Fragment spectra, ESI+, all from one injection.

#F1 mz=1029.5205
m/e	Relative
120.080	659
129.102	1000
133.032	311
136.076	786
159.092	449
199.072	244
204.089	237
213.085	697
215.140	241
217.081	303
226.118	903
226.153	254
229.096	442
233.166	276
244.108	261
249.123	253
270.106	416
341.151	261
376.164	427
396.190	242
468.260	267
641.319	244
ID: Small ions: 136.076 C8H10NO+. Often a marker: 136.076 (tyrosine immonium); isomers are possible. RT = 386 s

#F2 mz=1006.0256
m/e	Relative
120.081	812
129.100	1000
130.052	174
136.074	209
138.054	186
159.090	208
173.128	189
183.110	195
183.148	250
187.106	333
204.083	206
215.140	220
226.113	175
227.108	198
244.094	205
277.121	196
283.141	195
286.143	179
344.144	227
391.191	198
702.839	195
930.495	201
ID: Small ions: 159.090 C10H11N2+. Often a marker: 159.090 (tryptophan immonium); isomers are possible. RT = 385 s

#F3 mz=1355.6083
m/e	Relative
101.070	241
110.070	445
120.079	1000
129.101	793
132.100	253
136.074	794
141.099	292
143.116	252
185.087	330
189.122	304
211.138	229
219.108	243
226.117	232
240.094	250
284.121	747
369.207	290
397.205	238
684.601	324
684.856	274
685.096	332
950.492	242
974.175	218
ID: Small ions: 101.070 C4H9N2O+. RT = 391 s

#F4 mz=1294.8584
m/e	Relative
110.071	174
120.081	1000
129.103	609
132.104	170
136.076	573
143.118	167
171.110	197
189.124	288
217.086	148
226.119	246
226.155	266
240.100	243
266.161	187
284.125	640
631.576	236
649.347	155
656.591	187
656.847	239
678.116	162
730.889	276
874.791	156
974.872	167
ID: Small ions: 143.118 C7H15N2O+, 136.076 C8H10NO+. Often a marker: 136.076 (tyrosine immonium); isomers are possible. RT = 397 s

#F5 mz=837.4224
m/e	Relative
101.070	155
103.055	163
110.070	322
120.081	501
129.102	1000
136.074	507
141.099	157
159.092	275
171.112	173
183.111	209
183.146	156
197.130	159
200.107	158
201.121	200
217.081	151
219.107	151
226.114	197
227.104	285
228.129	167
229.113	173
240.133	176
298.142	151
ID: Small ions: 103.055 C8H7+, 101.070 C4H9N2O+. RT = 381 s

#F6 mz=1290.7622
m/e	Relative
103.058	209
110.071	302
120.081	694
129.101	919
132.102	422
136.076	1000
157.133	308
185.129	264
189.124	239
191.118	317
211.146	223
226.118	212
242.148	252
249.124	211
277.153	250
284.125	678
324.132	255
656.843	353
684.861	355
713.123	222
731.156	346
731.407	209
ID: Small ions: 136.076 C8H10NO+, 132.102 C6H14NO2+. Often a marker: 136.076 (tyrosine immonium); isomers are possible. RT = 398 s

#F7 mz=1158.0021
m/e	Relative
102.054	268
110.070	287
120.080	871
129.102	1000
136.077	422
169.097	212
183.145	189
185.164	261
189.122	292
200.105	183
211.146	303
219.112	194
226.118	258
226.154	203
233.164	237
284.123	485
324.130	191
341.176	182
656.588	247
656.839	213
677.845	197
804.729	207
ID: Small ions: 110.070 C5H8N3+, 102.054 C4H8NO2+. Often a marker: 110.070 (histidine immonium); isomers are possible. RT = 393 s

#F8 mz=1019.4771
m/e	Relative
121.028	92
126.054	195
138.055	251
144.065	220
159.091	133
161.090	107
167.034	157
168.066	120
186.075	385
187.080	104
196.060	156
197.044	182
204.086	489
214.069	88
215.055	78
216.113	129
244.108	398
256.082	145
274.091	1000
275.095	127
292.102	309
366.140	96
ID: Small ions: 144.065 C6H10NO3+, 138.055 C7H8NO2+. RT = 387 s

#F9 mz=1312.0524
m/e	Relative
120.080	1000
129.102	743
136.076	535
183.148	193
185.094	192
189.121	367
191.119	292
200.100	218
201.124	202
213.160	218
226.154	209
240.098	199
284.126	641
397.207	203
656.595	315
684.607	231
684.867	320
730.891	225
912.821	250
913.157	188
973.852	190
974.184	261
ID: No annotation. RT = 396 s

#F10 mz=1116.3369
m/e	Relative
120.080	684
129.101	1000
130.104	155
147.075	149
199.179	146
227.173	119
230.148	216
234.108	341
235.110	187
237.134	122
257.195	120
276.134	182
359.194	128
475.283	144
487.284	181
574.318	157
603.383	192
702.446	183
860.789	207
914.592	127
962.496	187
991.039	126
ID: Small ions: 147.075 C5H11N2O3+. RT = 385 s

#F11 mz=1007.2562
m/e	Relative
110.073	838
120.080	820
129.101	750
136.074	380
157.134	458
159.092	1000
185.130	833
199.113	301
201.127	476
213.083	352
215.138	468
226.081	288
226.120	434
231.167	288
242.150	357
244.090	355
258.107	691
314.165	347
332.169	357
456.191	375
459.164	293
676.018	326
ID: Unassigned. RT = 381 s

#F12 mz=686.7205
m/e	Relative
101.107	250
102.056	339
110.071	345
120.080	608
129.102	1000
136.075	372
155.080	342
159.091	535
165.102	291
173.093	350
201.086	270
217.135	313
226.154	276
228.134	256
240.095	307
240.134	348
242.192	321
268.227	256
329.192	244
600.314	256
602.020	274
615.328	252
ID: Small ions: 159.091 C10H11N2+, 101.107 C5H13N2+. Often a marker: 159.091 (tryptophan immonium); isomers are possible. RT = 386 s

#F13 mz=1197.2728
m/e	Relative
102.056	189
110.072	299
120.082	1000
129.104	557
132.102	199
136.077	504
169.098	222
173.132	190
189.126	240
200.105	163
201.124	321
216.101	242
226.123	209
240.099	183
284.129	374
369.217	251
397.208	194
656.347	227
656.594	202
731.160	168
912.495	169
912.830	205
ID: Small ions: 173.132 C13H17+, 132.102 C6H14NO2+. RT = 395 s

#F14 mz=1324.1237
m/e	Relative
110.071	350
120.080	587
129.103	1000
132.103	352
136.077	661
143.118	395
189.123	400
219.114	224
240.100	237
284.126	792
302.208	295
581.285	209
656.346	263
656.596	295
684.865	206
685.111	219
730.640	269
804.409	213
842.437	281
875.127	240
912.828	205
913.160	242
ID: Small ions: 143.118 C7H15N2O+. RT = 398 s

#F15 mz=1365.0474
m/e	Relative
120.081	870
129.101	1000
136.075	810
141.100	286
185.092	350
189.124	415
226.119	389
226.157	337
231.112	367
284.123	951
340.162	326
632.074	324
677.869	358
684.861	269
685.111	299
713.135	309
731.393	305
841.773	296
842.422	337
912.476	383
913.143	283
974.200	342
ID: No confident match or formula. RT = 399 s

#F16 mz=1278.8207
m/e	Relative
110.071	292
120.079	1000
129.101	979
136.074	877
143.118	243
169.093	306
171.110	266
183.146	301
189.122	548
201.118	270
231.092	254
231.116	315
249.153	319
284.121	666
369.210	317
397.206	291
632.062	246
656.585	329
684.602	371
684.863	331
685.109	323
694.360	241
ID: Small ions: 143.118 C7H15N2O+. RT = 391 s

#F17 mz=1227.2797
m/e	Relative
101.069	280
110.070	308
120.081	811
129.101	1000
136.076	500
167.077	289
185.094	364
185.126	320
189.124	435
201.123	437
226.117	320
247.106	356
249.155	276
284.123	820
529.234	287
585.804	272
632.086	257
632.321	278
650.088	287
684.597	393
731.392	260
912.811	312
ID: Small ions: 110.070 C5H8N3+. Often a marker: 110.070 (histidine immonium); isomers are possible. RT = 390 s

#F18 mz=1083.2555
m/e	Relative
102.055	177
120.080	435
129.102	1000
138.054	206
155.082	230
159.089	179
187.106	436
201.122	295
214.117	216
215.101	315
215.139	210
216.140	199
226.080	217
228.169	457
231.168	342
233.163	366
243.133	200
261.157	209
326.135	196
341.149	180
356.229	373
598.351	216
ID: Small ions: 102.055 C4H8NO2+. RT = 383 s

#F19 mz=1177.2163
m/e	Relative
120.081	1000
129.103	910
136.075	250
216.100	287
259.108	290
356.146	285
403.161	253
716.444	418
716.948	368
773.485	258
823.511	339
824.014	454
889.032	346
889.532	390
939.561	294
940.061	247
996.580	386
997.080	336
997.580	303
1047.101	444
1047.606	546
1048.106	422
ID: Small ions: 136.075 C8H10NO+. Often a marker: 136.075 (tyrosine immonium); isomers are possible. RT = 396 s

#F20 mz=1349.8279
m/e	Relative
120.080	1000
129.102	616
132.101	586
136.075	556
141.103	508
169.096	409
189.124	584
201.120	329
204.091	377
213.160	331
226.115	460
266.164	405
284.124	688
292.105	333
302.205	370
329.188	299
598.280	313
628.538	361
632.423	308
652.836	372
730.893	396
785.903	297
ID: No annotation. RT = 393 s

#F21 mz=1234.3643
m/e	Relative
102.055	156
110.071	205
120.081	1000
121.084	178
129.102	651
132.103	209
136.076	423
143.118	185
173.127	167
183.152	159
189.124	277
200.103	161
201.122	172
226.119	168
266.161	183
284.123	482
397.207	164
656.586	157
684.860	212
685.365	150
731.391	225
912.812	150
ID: Small ions: 143.118 C7H15N2O+, 102.055 C4H8NO2+. RT = 392 s

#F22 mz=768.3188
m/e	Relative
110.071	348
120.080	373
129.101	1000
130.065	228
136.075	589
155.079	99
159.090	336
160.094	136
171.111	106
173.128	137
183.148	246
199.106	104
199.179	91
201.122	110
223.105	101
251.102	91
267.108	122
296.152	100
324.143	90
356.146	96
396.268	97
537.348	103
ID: Small ions: 159.090 C10H11N2+, 130.065 C9H8N+. Often a marker: 159.090 (tryptophan immonium), 130.065 (indole methylene); isomers are possible. RT = 389 s

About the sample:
Source: Homo sapiens
Mass spectrometer: maXis
Sample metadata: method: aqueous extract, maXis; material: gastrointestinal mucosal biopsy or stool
Dataset: Human dataset
Tags: Human, Gastrointestinal tract
